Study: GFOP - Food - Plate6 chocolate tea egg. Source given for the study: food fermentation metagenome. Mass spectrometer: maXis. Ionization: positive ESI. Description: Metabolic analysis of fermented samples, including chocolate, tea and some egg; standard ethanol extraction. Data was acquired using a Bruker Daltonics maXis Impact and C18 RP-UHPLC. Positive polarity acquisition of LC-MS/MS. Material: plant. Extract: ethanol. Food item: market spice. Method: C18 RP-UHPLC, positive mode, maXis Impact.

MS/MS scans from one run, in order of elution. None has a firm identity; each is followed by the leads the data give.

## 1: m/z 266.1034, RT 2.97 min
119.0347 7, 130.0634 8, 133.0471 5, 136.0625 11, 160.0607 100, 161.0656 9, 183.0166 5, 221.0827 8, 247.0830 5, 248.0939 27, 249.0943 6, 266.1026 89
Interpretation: Ion formula probably C14H12N5O+. Estimated probability 0.68.
Annotated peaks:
266.1026 precursor
221.0827 C13H9N4+ (loss of CH3NO)
160.0607 C7H6N5+
136.0625 C7H8N2O+•
119.0347 C5H3N4+
Chance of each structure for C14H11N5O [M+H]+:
3-(6-aminopurin-9-yl)-1-phenylprop-2-en-1-one, Nc1ncnc2c1ncn2C=CC(=O)c1ccccc1 48%
not listed 52%

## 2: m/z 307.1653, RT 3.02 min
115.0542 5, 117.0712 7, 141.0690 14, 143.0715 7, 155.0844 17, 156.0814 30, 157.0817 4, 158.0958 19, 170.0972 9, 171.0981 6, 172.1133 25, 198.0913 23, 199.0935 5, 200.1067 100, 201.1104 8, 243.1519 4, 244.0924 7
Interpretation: Small ions: 158.0958 C11H12N+, 155.0844 C12H11+, 141.0690 C11H9+, 115.0542 C9H7+. No formula scored well. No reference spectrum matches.

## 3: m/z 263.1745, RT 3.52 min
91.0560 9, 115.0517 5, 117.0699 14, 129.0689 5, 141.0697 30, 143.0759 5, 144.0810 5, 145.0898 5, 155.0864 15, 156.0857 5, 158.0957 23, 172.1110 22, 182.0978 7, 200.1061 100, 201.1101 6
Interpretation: Ion formula probably C15H23N2O2+. Estimated probability 0.85.
Annotated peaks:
200.1061 C13H14NO+ (loss of C2H9NO)
172.1110 C12H14N+ (loss of C3H9NO2)
158.0957 C11H12N+
144.0810 C10H10N+
141.0697 C11H9+
129.0689 C10H9+
117.0699 C9H9+
Chance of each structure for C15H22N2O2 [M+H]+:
Mepindolol, Cc1cc2c(OCC(O)CNC(C)C)cccc2[nH]1 16%
not listed 84%

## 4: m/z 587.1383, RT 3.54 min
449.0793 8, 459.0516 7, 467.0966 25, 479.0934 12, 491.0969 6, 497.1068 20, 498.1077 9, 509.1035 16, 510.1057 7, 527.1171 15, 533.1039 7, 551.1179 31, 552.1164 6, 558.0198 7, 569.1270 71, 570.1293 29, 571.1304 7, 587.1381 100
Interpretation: Likely Schaftoside, O=c1cc(-c2ccc(O)cc2)oc2c(C3OCC(O)C(O)C3O)c(O)c(C3OC(CO)C(O)C(O)C3O)c(O)c12 or a close isomer (C26H28O14, [M+Na]+). Estimated probability 0.77.
Annotated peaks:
587.1381 precursor
569.1270 C26H26NaO13+ (loss of H2O)
509.1035 C24H22NaO11+ (loss of C2H6O3)
497.1068 C25H21O11+ (loss of CH7NaO3)
491.0969 C26H19O10+ (loss of H9NaO4)
467.0966 C24H19O10+
459.0516 C19H16NaO12+
Chance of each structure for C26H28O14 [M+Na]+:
Schaftoside, O=c1cc(-c2ccc(O)cc2)oc2c(C3OCC(O)C(O)C3O)c(O)c(C3OC(CO)C(O)C(O)C3O)c(O)c12 11%
Apigenin 6-C-glucoside 8-C-arabinoside, O=c1cc(-c2ccc(O)cc2)oc2c(C3OC(CO)C(O)C3O)c(O)c(C3OC(CO)C(O)C(O)C3O)c(O)c12 6%
Isoschaftoside, O=c1cc(-c2ccc(O)cc2)oc2c(C3OC(CO)C(O)C(O)C3O)c(O)c(C3OCC(O)C(O)C3O)c(O)c12 5%
not listed 78%

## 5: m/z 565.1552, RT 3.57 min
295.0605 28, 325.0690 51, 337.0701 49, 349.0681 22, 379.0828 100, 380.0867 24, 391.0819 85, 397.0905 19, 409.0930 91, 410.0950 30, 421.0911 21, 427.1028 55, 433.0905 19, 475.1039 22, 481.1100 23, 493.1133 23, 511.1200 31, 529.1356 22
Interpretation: Composition C26H29O14+; not identified further.

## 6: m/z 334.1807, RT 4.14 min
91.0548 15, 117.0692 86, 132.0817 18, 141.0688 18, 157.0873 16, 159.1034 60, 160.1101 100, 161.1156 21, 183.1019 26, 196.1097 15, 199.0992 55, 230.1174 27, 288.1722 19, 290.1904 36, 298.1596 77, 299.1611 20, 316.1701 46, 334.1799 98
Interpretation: Neutral losses: H2O to 316.1701, 2 H2O to 298.1596, CO2 to 290.1904. Small ions: 141.0688 C11H9+, 117.0692 C9H9+. No formula scored well. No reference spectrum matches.

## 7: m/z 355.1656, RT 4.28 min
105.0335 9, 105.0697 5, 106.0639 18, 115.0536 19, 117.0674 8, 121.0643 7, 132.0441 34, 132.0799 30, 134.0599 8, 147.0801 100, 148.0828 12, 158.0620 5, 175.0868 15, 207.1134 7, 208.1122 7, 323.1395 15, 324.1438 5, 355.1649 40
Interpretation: C20H23N2O4+; most likely C20H22N2O4 as [M+H]+. No structure assigned. Estimated probability 0.77.
Annotated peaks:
355.1649 precursor
323.1395 C19H19N2O3+ (loss of CH4O)
208.1122 C15H14N+
175.0868 C10H11N2O+
147.0801 C10H11O+
134.0599 C8H8NO+
132.0799 C9H10N+
132.0441 C8H6NO+
121.0643 C8H9O+
115.0536 C9H7+
106.0639 C7H8N+
105.0697 C8H9+
105.0335 C7H5O+

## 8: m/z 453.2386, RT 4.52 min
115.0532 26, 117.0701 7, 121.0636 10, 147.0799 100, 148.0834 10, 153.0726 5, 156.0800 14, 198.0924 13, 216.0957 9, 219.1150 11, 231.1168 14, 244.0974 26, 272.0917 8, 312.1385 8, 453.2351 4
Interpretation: Ion formula probably C26H33N2O5+. Estimated probability 0.53.
Annotated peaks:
453.2351 precursor
272.0917 C15H14NO4+
244.0974 C14H14NO3+
231.1168 C18H15+
219.1150 C17H15+
156.0800 C11H10N+
147.0799 C10H11O+
121.0636 C8H9O+
117.0701 C9H9+
115.0532 C9H7+

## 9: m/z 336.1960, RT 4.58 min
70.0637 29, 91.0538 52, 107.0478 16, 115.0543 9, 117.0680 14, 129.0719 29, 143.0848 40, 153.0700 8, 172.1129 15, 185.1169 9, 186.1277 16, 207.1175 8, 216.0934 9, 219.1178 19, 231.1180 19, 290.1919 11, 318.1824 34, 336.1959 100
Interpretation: C22H26NO2+; most likely C22H25NO2 as [M+H]+. No structure assigned.

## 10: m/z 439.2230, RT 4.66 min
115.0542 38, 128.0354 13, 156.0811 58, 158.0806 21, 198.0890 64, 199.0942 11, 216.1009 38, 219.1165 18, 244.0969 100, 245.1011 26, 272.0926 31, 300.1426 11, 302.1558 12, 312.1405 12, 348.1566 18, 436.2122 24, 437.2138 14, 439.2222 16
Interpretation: Ion formula probably C25H31N2O5+. Estimated probability 0.77.
Annotated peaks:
439.2222 precursor
348.1566 C22H22NO3+ (loss of C3H9NO2)
244.0969 C14H14NO3+
219.1165 C17H15+
216.1009 C13H14NO2+
198.0890 C10H14O4+•
158.0806 C7H12NO3+
156.0811 C11H10N+
115.0542 C9H7+

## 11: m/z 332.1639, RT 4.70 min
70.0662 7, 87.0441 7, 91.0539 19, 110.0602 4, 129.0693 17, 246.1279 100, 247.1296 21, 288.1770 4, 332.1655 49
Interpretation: Formula candidates: C22H22NO2+ (63% of fragment height); C14H26N3O4S+ (74% of fragment height). Under C22H22NO2+: peaks explained: 246.1279 C18H16N+, 129.0693 C10H9+, 110.0602 C6H8NO+, 91.0539 C7H7+, 87.0441 C4H7O2+. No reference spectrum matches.

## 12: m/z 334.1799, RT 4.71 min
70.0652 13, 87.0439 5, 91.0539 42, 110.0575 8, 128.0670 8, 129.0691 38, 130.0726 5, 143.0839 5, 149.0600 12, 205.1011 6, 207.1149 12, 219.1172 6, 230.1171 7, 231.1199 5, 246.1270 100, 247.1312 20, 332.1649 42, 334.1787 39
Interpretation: Ion formula probably C22H24NO2+. Estimated probability 0.65.
Annotated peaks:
334.1787 precursor
246.1270 C18H16N+ (loss of C4H8O2)
230.1171 C14H16NO2+
219.1172 C17H15+
205.1011 C16H13+
149.0600 C9H9O2+
129.0691 C10H9+
91.0539 C7H7+
87.0439 C4H7O2+
70.0652 C4H8N+

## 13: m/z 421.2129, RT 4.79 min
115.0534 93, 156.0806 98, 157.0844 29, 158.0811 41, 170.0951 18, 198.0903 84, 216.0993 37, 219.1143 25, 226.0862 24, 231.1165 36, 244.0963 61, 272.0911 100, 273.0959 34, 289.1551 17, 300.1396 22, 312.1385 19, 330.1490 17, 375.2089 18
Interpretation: Neutral losses: C3H9NO2 to 330.1490. Small ions: 170.0951 C12H12N+, 158.0811 C7H12NO3+, 156.0806 C11H10N+, 115.0534 C9H7+. No formula scored well. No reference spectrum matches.

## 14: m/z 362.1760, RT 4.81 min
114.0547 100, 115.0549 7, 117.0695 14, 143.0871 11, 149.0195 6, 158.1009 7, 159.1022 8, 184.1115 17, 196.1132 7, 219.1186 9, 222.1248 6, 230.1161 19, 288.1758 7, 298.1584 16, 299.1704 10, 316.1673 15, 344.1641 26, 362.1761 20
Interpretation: Neutral losses: H2O to 344.1641, CH2O2 + H2O to 298.1584. Small ions: 117.0695 C9H9+, 114.0547 C5H8NO2+. No formula scored well. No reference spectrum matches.

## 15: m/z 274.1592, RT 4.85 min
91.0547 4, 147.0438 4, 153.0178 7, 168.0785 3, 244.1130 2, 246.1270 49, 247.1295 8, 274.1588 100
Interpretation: Neutral losses: C2H4 to 246.1270. Formula candidates: C20H20N+ (41% of fragment height). The first would be C20H19N as [M+H]+. Under C20H20N+: assigned ions: 246.1270 C18H16N+, 91.0547 C7H7+. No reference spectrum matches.

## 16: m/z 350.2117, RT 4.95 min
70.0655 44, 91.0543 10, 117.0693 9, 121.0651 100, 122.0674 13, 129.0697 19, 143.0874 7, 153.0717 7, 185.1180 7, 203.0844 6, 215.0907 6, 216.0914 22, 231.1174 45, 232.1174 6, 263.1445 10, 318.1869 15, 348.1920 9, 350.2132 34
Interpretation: C23H28NO2+; most likely C23H27NO2 as [M+H]+. No structure assigned. Estimated probability 0.78.
Annotated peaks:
350.2132 precursor
203.0844 C16H11+
129.0697 C10H9+
121.0651 C8H9O+
117.0693 C9H9+
91.0543 C7H7+
70.0655 C4H8N+

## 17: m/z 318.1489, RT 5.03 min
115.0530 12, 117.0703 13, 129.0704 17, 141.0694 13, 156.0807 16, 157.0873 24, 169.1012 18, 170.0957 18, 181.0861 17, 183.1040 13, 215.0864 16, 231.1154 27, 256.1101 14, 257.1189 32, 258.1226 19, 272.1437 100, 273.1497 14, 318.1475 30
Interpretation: Ion formula probably C21H20NO2+. Estimated probability 0.54.
Annotated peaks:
318.1475 precursor
272.1437 C20H18N+ (loss of CH2O2)
257.1189 C19H15N+•
256.1101 C19H14N+ (loss of C2H6O2)
231.1154 C18H15+ (loss of C3H5NO2)
183.1040 C13H13N+•
170.0957 C12H12N+
169.1012 C13H13+
157.0873 C11H11N+•
156.0807 C11H10N+
141.0694 C11H9+
129.0704 C10H9+
117.0703 C9H9+
115.0530 C9H7+

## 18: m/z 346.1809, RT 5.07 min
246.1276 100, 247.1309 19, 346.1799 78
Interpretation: Ion formula probably C23H24NO2+. Estimated probability 0.66.
Annotated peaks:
346.1799 precursor
246.1276 C18H16N+

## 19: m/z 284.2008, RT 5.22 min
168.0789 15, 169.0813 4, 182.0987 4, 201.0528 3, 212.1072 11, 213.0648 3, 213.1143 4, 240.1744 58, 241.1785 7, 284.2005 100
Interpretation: Ion formula probably C19H26NO+. Estimated probability 0.86.
Annotated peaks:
284.2005 precursor
240.1744 C17H22N+ (loss of C2H4O)
212.1072 C14H14NO+ (loss of C5H12)

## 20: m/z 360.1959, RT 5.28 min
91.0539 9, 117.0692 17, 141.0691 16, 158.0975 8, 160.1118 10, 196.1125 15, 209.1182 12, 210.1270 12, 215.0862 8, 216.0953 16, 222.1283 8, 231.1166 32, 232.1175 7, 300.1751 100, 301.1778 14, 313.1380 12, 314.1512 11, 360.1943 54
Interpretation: Ion formula probably C24H26NO2+. Estimated probability 0.78.
Annotated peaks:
360.1943 precursor
300.1751 C22H22N+ (loss of C2H4O2)
231.1166 C18H15+
222.1283 C16H16N+
210.1270 C15H16N+
209.1182 C15H15N+•
196.1125 C14H14N+
160.1118 C11H14N+
141.0691 C11H9+
117.0692 C9H9+
91.0539 C7H7+

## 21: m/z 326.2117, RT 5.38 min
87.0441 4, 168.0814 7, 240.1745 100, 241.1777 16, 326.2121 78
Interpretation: Formula candidates: C21H28NO2+ (55% of fragment height). The first would be C21H27NO2 as [M+H]+. Under C21H28NO2+: assigned ions: 240.1745 C17H22N+, 87.0441 C4H7O2+. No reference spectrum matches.

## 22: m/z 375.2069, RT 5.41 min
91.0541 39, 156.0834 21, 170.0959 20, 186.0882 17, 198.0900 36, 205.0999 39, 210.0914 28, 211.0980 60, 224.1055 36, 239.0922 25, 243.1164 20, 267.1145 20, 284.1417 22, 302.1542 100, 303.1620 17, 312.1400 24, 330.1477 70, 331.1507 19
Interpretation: Ion formula probably C24H27N2O2+. Estimated probability 0.75.
Annotated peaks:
330.1477 C22H20NO2+ (loss of C2H7N)
303.1620 C21H21NO+•
302.1542 C21H20NO+ (loss of C3H7NO)
284.1417 C21H18N+ (loss of C3H9NO2)
243.1164 C19H15+
239.0922 C15H13NO2+•
224.1055 C15H14NO+
211.0980 C14H13NO+•
210.0914 C14H12NO+
205.0999 C16H13+
198.0900 C13H12NO+
170.0959 C12H12N+
91.0541 C7H7+
Chance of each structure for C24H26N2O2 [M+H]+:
CC(C=O)=CC(=CN(C)C)c1cc2c(cc1Cc1ccccc1)NC(=O)CC2 21%
COc1ccccc1C=CC=CC12N=C(O)CCN1c1ccccc1C2(C)C 4%
not listed 75%

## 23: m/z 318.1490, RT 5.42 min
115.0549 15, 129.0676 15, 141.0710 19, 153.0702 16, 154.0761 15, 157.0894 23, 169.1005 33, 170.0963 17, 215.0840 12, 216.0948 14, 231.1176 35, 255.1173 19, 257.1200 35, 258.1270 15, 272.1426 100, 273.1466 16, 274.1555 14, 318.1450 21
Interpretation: Ion formula probably C21H20NO2+. Estimated probability 0.54.
Annotated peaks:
318.1450 precursor
272.1426 C20H18N+ (loss of CH2O2)
258.1270 C19H16N+ (loss of C2H4O2)
257.1200 C19H15N+•
255.1173 C20H15+ (loss of CH5NO2)
215.0840 C17H11+
170.0963 C12H12N+
169.1005 C13H13+
153.0702 C12H9+
115.0549 C9H7+

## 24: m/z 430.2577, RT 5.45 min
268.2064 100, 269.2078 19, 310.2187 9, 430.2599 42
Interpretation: Ion formula probably C25H36NO5+. Estimated probability 0.64.
Annotated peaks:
430.2599 precursor
268.2064 C19H26N+

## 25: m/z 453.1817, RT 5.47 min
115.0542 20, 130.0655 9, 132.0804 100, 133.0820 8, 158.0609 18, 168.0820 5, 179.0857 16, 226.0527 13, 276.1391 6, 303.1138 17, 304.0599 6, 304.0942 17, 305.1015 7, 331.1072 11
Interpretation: Small ions: 132.0804 C9H10N+, 130.0655 C9H8N+, 115.0542 C9H7+. No formula scored well. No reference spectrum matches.
